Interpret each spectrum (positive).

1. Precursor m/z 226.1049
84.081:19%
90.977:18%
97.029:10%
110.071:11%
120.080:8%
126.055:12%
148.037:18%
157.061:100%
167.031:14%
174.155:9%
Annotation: Ion formula C9H17NNaO4+; adduct and structure open. Another ion of the same compound would help confirm this. Retention time: 0.4 min.

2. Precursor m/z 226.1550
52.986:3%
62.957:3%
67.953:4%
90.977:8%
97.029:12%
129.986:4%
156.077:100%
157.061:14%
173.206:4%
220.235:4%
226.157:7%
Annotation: Tentative formulas, best first: C11H20N3O2+, score 0.19. Small ions: 156.077 C6H10N3O2+, 97.029 C5H5O2+. Retention time: 3.4 min.

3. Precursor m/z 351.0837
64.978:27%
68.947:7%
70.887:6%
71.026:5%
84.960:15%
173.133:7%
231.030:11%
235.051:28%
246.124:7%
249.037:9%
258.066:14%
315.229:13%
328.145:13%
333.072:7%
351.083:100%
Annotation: Best ion formula, uncertain: C18H16NaO6+. Retention time: 4.0 min.

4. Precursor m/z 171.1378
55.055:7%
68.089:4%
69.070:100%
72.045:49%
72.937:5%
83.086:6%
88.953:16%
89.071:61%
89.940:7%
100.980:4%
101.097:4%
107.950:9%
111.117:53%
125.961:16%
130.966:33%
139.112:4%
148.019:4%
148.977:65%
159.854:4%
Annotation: Ion formula C10H19O2+; adduct and structure open. Retention time: 4.5 min.

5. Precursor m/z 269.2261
59.042:5%
80.948:8%
117.101:5%
122.975:6%
157.061:23%
159.117:9% <C12H15+ (loss of C8H14)>
171.117:26% <C13H15+ (loss of C7H14)>
199.148:10% <C15H19+ (loss of C5H10)>
213.164:9% <C16H21+ (loss of C4H8)>
269.227:100% <precursor>
Annotation: Best ion formula, uncertain: C20H29+. (p = 0.86). Retention time: 4.8 min.

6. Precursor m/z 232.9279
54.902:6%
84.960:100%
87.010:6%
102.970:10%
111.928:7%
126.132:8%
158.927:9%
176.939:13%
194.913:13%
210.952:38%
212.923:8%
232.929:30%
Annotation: Reads as inorganic or metal-containing ion. (p = 0.80). Retention time: 12.0 min.

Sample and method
Species: Rattus
Instrument: Q Exactive
Study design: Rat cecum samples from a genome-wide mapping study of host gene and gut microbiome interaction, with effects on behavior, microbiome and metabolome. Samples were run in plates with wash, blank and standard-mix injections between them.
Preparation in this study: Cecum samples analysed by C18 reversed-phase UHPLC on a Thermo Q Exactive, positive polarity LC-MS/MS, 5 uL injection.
Material: cecum
Method: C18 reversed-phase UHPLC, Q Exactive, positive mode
Data set: SEED - Rat Cecum
